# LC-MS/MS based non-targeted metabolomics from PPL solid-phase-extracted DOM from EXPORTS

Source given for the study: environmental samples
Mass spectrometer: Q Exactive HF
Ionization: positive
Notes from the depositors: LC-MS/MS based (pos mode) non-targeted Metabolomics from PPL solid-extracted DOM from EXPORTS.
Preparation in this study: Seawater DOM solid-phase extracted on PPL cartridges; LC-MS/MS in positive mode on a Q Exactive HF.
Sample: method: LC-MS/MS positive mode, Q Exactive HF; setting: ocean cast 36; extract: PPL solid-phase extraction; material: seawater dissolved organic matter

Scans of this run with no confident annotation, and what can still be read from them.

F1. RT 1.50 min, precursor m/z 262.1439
mz:74.061; intensity:16; ion:C3H8NO+,
mz:86.060; intensity:26; ion:C4H8NO+,
mz:109.065; intensity:18; ion:C7H9O+,
mz:125.060; intensity:15; ion:C7H9O2+,
mz:153.054; intensity:23,
mz:174.091; intensity:18; ion:C11H12NO+ (loss of C4H8O2),
mz:202.087; intensity:15; ion:C12H12NO2+ (loss of C3H8O),
mz:216.102; intensity:29; ion:C13H14NO2+ (loss of C2H6O),
mz:216.140; intensity:17; ion:C14H18NO+ (loss of CH2O2),
mz:220.118; intensity:34,
mz:244.069; intensity:14,
mz:244.099; intensity:14,
mz:244.133; intensity:60; ion:C15H18NO2+ (loss of H2O),
mz:262.144; intensity:999; ion:C15H20NO3+ (precursor)
Call: C15H20NO3+; most likely C15H19NO3 as [M+H]+. No structure assigned.
Chance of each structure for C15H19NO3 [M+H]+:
- CCN(CC)c1ccc2c(C)c(CO)c(=O)oc2c1: 18%
- other: 82%

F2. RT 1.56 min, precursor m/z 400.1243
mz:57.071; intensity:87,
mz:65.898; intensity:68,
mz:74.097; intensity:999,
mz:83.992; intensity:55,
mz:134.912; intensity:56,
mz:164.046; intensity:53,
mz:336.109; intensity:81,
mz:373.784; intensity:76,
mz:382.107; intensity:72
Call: Tentative formulas, best first: C17H22NO10+ 0.55; C14H24N3NaO7P+ 0.45. Under C17H22NO10+: main product ions: 336.109 C16H18NO7+, 57.071 C4H9+.

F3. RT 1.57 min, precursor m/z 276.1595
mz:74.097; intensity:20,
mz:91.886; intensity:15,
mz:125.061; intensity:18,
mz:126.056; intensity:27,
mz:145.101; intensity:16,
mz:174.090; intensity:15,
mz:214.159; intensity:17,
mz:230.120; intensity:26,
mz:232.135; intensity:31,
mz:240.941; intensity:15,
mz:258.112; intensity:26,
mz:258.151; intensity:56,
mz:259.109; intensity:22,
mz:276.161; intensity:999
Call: Best ion formula, uncertain: C16H22NO3+.

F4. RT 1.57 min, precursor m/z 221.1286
mz:73.047; intensity:120,
mz:91.059; intensity:115,
mz:105.070; intensity:50; ion:C8H9+,
mz:119.085; intensity:49; ion:C9H11+,
mz:146.084; intensity:97; ion:C9H10N2+•,
mz:147.080; intensity:58; ion:C10H11O+ (loss of C2H6N2O),
mz:175.075; intensity:62; ion:C11H11O2+ (loss of CH6N2),
mz:175.124; intensity:310; ion:C11H15N2+ (loss of CH2O2),
mz:176.107; intensity:64; ion:C11H14NO+ (loss of CH3NO),
mz:179.082; intensity:75; ion:C9H11N2O2+ (loss of C3H6),
mz:188.095; intensity:42,
mz:193.098; intensity:58; ion:C10H13N2O2+ (loss of C2H4),
mz:203.118; intensity:699; ion:C12H15N2O+ (loss of H2O),
mz:221.129; intensity:999; ion:C12H17N2O2+ (precursor)
Call: C12H17N2O2+; most likely C12H16N2O2 as [M+H]+. No structure assigned.

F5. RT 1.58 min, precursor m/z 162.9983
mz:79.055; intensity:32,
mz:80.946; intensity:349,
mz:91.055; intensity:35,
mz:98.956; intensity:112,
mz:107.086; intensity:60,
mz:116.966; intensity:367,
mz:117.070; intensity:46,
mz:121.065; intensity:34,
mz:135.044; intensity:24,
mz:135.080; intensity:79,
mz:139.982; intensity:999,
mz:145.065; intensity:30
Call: Likely inorganic or metal-containing ion. A better scan would help confirm this.

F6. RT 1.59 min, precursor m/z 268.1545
mz:74.097; intensity:60; ion:C4H12N+,
mz:152.070; intensity:34; ion:C8H10NO2+,
mz:162.091; intensity:35,
mz:166.087; intensity:33; ion:C9H12NO2+,
mz:180.102; intensity:47; ion:C10H14NO2+ (loss of C4H8O2),
mz:190.159; intensity:39,
mz:208.134; intensity:40; ion:C12H18NO2+ (loss of C2H4O2),
mz:219.921; intensity:41,
mz:222.077; intensity:33,
mz:250.071; intensity:41,
mz:250.108; intensity:57,
mz:250.149; intensity:33,
mz:250.180; intensity:63,
mz:268.155; intensity:999; ion:C14H22NO4+ (precursor)
Call: C14H22NO4+; most likely C14H21NO4 as [M+H]+. No structure assigned.

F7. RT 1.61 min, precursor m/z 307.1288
mz:122.061; intensity:61; ion:C7H8NO+,
mz:124.076; intensity:69; ion:C7H10NO+,
mz:215.071; intensity:56; ion:C13H11O3+ (loss of C2H8N2O2),
mz:219.114; intensity:133; ion:C12H15N2O2+ (loss of C3H4O3),
mz:229.098; intensity:54; ion:C13H13N2O2+ (loss of C2H6O3),
mz:245.128; intensity:93; ion:C14H17N2O2+ (loss of CH2O3),
mz:261.082; intensity:62,
mz:261.122; intensity:106,
mz:263.139; intensity:63,
mz:275.104; intensity:237; ion:C14H15N2O4+ (loss of CH4O),
mz:289.080; intensity:69,
mz:289.118; intensity:305,
mz:289.156; intensity:91,
mz:307.129; intensity:999; ion:C15H19N2O5+ (precursor)
Call: Best ion formula, uncertain: C15H19N2O5+.

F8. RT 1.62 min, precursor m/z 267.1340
mz:124.076; intensity:76; ion:C7H10NO+,
mz:151.075; intensity:60,
mz:175.075; intensity:125; ion:C11H11O2+ (loss of C2H8N2O2),
mz:176.070; intensity:63,
mz:178.086; intensity:91; ion:C10H12NO2+ (loss of C3H7NO2),
mz:219.155; intensity:79,
mz:221.129; intensity:67; ion:C12H17N2O2+ (loss of CH2O2),
mz:222.075; intensity:71,
mz:231.113; intensity:62; ion:C13H15N2O2+ (loss of 2 H2O),
mz:235.106; intensity:84,
mz:249.088; intensity:127,
mz:249.123; intensity:344; ion:C13H17N2O3+ (loss of H2O),
mz:249.159; intensity:75,
mz:267.134; intensity:999; ion:C13H19N2O4+ (precursor)
Call: C13H19N2O4+; most likely C13H18N2O4 as [M+H]+. No structure assigned. A better scan would help confirm this.
Chance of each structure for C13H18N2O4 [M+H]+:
- COc1cc(OC)nc(C2CCCCC2C(=O)O)n1: 16%
- other: 84%

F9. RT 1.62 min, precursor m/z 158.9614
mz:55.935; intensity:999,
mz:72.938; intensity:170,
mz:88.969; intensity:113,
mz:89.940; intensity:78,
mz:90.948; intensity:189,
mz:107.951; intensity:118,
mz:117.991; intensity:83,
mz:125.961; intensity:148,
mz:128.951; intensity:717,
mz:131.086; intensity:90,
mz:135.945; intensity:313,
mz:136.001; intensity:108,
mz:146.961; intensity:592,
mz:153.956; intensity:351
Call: Likely inorganic or metal-containing ion.

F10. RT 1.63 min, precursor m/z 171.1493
mz:55.055; intensity:95; ion:C4H7+,
mz:58.066; intensity:47; ion:C3H8N+,
mz:72.045; intensity:905; ion:C3H6NO+ (loss of C6H13N),
mz:83.050; intensity:33,
mz:83.086; intensity:272; ion:C6H11+ (loss of C3H8N2O),
mz:89.071; intensity:999; ion:C3H9N2O+ (loss of C6H10),
mz:96.045; intensity:32,
mz:111.045; intensity:45,
mz:125.060; intensity:40,
mz:128.062; intensity:34,
mz:143.086; intensity:36,
mz:148.977; intensity:52,
mz:156.093; intensity:34,
mz:171.149; intensity:914; ion:C9H19N2O+ (precursor)
Call: C9H19N2O+; most likely C9H18N2O as [M+H]+. No structure assigned.
Chance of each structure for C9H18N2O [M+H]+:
- 3-Cyclohexyl-1,1-dimethylurea, CN(C)C(=O)NC1CCCCC1: 14%
- other: 86%

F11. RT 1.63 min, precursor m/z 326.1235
mz:74.097; intensity:999; ion:C4H12N+,
mz:173.097; intensity:136; ion:C12H13O+,
mz:190.160; intensity:559,
mz:206.083; intensity:302; ion:C11H12NO3+,
mz:220.098; intensity:255; ion:C12H14NO3+,
mz:236.091; intensity:160,
mz:262.109; intensity:210; ion:C14H16NO4+ (loss of CH2O2 + H2O),
mz:280.085; intensity:179,
mz:280.118; intensity:157,
mz:290.105; intensity:231,
mz:308.078; intensity:205,
mz:308.116; intensity:325,
mz:308.187; intensity:240,
mz:326.125; intensity:466; ion:C15H20NO7+ (precursor)
Call: C15H20NO7+; most likely C15H19NO7 as [M+H]+. No structure assigned.

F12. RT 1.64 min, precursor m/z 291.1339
mz:74.097; intensity:67; ion:C4H12N+,
mz:157.101; intensity:48; ion:C12H13+,
mz:159.081; intensity:48; ion:C11H11O+,
mz:171.081; intensity:61; ion:C12H11O+,
mz:175.075; intensity:48,
mz:189.091; intensity:60; ion:C12H13O2+,
mz:217.085; intensity:52,
mz:245.081; intensity:51; ion:C14H13O4+ (loss of CH6N2),
mz:245.127; intensity:111,
mz:247.144; intensity:53; ion:C14H19N2O2+ (loss of CO2),
mz:273.086; intensity:77,
mz:273.123; intensity:299,
mz:273.159; intensity:47,
mz:291.134; intensity:999; ion:C15H19N2O4+ (precursor)
Call: Best ion formula, uncertain: C15H19N2O4+. A better scan would help confirm this.

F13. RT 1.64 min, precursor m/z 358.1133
mz:57.071; intensity:97; ion:C4H9+,
mz:59.050; intensity:108; ion:C3H7O+,
mz:74.097; intensity:999; ion:C4H12N+,
mz:87.045; intensity:154; ion:C4H7O2+,
mz:182.154; intensity:306,
mz:192.066; intensity:93; ion:C10H10NO3+,
mz:208.099; intensity:103,
mz:276.088; intensity:181; ion:C14H14NO5+ (loss of CH6O4),
mz:280.082; intensity:94; ion:C13H14NO6+ (loss of C2H6O3),
mz:294.098; intensity:134; ion:C14H16NO6+ (loss of CH2O2 + H2O),
mz:295.080; intensity:98,
mz:322.092; intensity:152,
mz:340.103; intensity:230,
mz:340.163; intensity:103
Call: C15H20NO9+; most likely C15H19NO9 as [M+H]+. No structure assigned. A better scan would help confirm this.

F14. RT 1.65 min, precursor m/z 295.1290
mz:136.076; intensity:117; ion:C8H10NO+,
mz:138.092; intensity:151; ion:C8H12NO+,
mz:147.081; intensity:107; ion:C10H11O+,
mz:159.081; intensity:139; ion:C11H11O+,
mz:161.060; intensity:130; ion:C10H9O2+,
mz:161.097; intensity:158; ion:C11H13O+,
mz:175.076; intensity:148; ion:C11H11O2+,
mz:189.091; intensity:111; ion:C12H13O2+,
mz:232.097; intensity:140; ion:C13H14NO3+ (loss of CH5NO2),
mz:249.123; intensity:184,
mz:277.119; intensity:318; ion:C14H17N2O4+ (loss of H2O),
mz:277.153; intensity:109,
mz:278.103; intensity:131; ion:C14H16NO5+ (loss of NH3),
mz:295.129; intensity:999; ion:C14H19N2O5+ (precursor)
Call: [M+H]+ of C14H18N2O5; best candidate, uncertain: NC(=O)CCC(NC(Cc1ccccc1)C(=O)O)C(=O)O.
Chance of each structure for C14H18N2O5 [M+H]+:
- NC(=O)CCC(NC(Cc1ccccc1)C(=O)O)C(=O)O: 50%
- Glutamylphenylalanine, NC(CCC(=O)NC(Cc1ccccc1)C(=O)O)C(=O)O: 12%
- other: 38%

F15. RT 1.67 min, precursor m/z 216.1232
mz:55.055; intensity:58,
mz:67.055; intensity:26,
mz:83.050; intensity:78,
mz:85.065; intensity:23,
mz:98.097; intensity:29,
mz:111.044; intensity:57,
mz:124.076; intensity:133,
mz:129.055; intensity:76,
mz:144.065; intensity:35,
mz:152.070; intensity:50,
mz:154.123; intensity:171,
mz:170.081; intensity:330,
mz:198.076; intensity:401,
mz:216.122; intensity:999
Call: Mass differences fit C2H6O to 170.081. Low-mass fragments fit 154.123 C9H16NO+, 129.055 C6H9O3+, 124.076 C7H10NO+, 98.097 C6H12N+, 85.065 C5H9O+, 83.050 C5H7O+, 67.055 C5H7+, 55.055 C4H7+.

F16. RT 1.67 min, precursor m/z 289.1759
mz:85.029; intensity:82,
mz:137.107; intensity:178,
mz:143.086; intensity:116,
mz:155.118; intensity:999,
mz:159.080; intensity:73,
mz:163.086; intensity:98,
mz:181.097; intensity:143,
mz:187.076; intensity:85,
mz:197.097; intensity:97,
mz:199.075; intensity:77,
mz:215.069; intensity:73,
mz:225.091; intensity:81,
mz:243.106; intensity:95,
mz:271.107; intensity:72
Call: Tentative formulas, best first: C13H25N2O5+ 0.84. Top candidate: [M+H]+ of C13H24N2O5. Under C13H25N2O5+: main product ions: 155.118 C8H15N2O+, 143.086 C11H11+, 137.107 C8H13N2+, 85.029 C4H5O2+.

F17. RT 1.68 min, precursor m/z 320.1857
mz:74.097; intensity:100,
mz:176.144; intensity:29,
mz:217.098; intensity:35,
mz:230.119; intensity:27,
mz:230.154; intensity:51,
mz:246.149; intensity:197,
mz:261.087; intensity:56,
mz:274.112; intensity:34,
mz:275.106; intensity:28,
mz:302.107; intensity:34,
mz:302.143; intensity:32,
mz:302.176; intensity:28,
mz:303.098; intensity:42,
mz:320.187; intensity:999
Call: The ion is C18H26NO4+.

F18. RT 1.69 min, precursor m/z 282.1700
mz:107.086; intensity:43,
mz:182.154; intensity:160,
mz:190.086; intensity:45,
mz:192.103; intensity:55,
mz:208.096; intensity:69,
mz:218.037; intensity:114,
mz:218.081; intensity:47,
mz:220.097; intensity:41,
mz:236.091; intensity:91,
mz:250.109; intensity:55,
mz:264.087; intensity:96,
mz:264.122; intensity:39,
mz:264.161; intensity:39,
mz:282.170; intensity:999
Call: Best ion formula, uncertain: C15H24NO4+.

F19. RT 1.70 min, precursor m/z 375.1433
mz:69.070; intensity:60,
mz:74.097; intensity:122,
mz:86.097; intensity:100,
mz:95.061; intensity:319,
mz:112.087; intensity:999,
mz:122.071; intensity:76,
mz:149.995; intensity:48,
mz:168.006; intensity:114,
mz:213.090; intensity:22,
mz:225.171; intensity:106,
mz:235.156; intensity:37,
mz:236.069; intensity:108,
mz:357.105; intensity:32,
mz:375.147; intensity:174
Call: Low-mass fragments fit 122.071 C6H8N3+, 112.087 C5H10N3+, 95.061 C5H7N2+, 86.097 C5H12N+, 74.097 C4H12N+, 69.070 C5H9+.

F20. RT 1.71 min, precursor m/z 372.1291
mz:57.071; intensity:83; ion:C4H9+,
mz:60.045; intensity:70; ion:C2H6NO+,
mz:74.097; intensity:999; ion:C4H12N+,
mz:126.953; intensity:62,
mz:140.070; intensity:59; ion:C7H10NO2+,
mz:171.080; intensity:74; ion:C12H11O+,
mz:203.071; intensity:84; ion:C12H11O3+,
mz:269.114; intensity:95,
mz:290.104; intensity:78; ion:C15H16NO5+ (loss of CH6O4),
mz:294.097; intensity:79,
mz:308.078; intensity:67; ion:C14H14NO7+ (loss of C2H8O2),
mz:336.107; intensity:135,
mz:354.117; intensity:164
Call: The ion is C16H22NO9+. A better scan would help confirm this.

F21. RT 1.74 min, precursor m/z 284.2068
mz:74.097; intensity:42,
mz:89.060; intensity:999; ion:C4H9O2+,
mz:110.060; intensity:32,
mz:133.086; intensity:563; ion:C6H13O3+,
mz:151.097; intensity:64; ion:C6H15O4+,
mz:177.111; intensity:87,
mz:195.123; intensity:43; ion:C8H19O5+ (loss of C4H11NO),
mz:220.097; intensity:28,
mz:223.122; intensity:33,
mz:238.107; intensity:30,
mz:239.149; intensity:400; ion:C10H23O6+ (loss of C2H7N),
mz:240.149; intensity:41,
mz:266.102; intensity:56,
mz:269.978; intensity:60
Call: [M+NH4]+ of C12H26O6; best candidate, uncertain: 3,6,9,12,15-Pentaoxaheptadecan-1-ol, CCOCCOCCOCCOCCOCCO. Class: Organooxygen compounds.
Chance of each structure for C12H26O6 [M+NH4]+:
- 3,6,9,12,15-Pentaoxaheptadecan-1-ol, CCOCCOCCOCCOCCOCCO: 53%
- other: 47%

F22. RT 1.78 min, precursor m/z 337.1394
mz:74.097; intensity:151; ion:C4H12N+,
mz:143.086; intensity:131; ion:C11H11+,
mz:159.081; intensity:182; ion:C11H11O+,
mz:201.092; intensity:132; ion:C13H13O2+,
mz:203.070; intensity:145; ion:C12H11O3+,
mz:218.247; intensity:213,
mz:273.083; intensity:131,
mz:273.120; intensity:155,
mz:291.094; intensity:212,
mz:291.133; intensity:158,
mz:301.117; intensity:190,
mz:319.089; intensity:169,
mz:319.128; intensity:449,
mz:337.139; intensity:999; ion:C16H21N2O6+ (precursor)
Call: Best ion formula, uncertain: C16H21N2O6+.

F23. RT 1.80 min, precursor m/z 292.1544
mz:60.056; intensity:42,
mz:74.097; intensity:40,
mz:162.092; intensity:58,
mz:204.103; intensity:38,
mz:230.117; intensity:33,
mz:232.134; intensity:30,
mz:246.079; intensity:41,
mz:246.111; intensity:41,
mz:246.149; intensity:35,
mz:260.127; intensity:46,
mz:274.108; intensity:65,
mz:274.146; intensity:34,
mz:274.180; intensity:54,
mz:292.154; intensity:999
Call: Best ion formula, uncertain: C16H22NO4+.

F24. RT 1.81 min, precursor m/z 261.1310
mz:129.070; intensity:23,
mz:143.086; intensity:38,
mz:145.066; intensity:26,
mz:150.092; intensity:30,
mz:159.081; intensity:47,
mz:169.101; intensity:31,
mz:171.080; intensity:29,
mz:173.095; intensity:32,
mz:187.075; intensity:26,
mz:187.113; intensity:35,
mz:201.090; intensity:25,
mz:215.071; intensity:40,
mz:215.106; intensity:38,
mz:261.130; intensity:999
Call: The ion is C10H22NaO6+. Another ion of the same compound would help confirm this.

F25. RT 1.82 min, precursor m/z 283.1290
mz:89.060; intensity:267; ion:C4H9O2+,
mz:124.076; intensity:186; ion:C7H10NO+,
mz:147.092; intensity:224; ion:C9H11N2+,
mz:163.076; intensity:181; ion:C10H11O2+,
mz:177.091; intensity:140; ion:C11H13O2+,
mz:191.069; intensity:149,
mz:218.889; intensity:271,
mz:220.097; intensity:145; ion:C12H14NO3+ (loss of CH5NO2),
mz:237.124; intensity:196; ion:C12H17N2O3+ (loss of CH2O2),
mz:251.139; intensity:166,
mz:265.118; intensity:287; ion:C13H17N2O4+ (loss of H2O),
mz:265.155; intensity:234,
mz:268.978; intensity:999,
mz:283.129; intensity:549; ion:C13H19N2O5+ (precursor)
Call: Best ion formula, uncertain: C13H19N2O5+.

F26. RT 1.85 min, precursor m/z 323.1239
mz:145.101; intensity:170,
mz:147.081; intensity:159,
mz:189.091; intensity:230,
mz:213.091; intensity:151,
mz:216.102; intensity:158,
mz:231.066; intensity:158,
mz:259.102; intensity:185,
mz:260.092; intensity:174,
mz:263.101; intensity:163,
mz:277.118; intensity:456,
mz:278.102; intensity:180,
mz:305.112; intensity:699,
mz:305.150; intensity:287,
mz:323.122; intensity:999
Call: Mass differences fit CH3NO to 278.102.

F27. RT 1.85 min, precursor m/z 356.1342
mz:74.097; intensity:999; ion:C4H12N+,
mz:117.055; intensity:149; ion:C5H9O3+,
mz:218.081; intensity:89; ion:C12H12NO3+,
mz:218.240; intensity:201,
mz:220.097; intensity:106; ion:C12H14NO3+,
mz:264.087; intensity:92; ion:C13H14NO5+ (loss of C3H8O3),
mz:292.082; intensity:156; ion:C14H14NO6+ (loss of C2H8O2),
mz:292.119; intensity:133; ion:C15H18NO5+ (loss of CH2O2 + H2O),
mz:310.092; intensity:116,
mz:310.129; intensity:109; ion:C15H20NO6+ (loss of CH2O2),
mz:320.113; intensity:149,
mz:338.087; intensity:173,
mz:338.125; intensity:148; ion:C16H20NO7+ (loss of H2O),
mz:356.134; intensity:153; ion:C16H22NO8+ (precursor)
Call: C16H22NO8+; most likely C16H21NO8 as [M+H]+. No structure assigned. A better scan would help confirm this.

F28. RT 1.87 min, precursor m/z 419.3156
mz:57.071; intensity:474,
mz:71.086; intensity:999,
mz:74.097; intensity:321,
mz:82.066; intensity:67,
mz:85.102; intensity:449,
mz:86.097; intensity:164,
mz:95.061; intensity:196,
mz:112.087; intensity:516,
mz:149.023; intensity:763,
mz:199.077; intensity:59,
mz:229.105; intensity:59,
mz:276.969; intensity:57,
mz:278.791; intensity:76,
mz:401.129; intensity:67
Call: Low-mass fragments fit 112.087 C5H10N3+, 95.061 C5H7N2+, 86.097 C5H12N+, 85.102 C6H13+, 74.097 C4H12N+, 71.086 C5H11+. Often a marker: 86.097 (leucine or isoleucine immonium); isomers are possible.

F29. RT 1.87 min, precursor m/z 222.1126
mz:73.047; intensity:37,
mz:147.104; intensity:39,
mz:161.084; intensity:144; ion:C10H11NO+•,
mz:162.091; intensity:86; ion:C10H12NO+ (loss of C2H4O2),
mz:176.070; intensity:41; ion:C10H10NO2+ (loss of C2H6O),
mz:176.107; intensity:345; ion:C11H14NO+ (loss of CH2O2),
mz:190.086; intensity:109; ion:C11H12NO2+ (loss of CH4O),
mz:194.081; intensity:56; ion:C10H12NO3+ (loss of C2H4),
mz:194.118; intensity:33; ion:C11H16NO2+ (loss of CO),
mz:204.068; intensity:44,
mz:204.102; intensity:445; ion:C12H14NO2+ (loss of H2O),
mz:204.138; intensity:39,
mz:217.974; intensity:128,
mz:222.112; intensity:999; ion:C12H16NO3+ (precursor)
Call: C12H16NO3+; most likely C12H15NO3 as [M+H]+. No structure assigned.
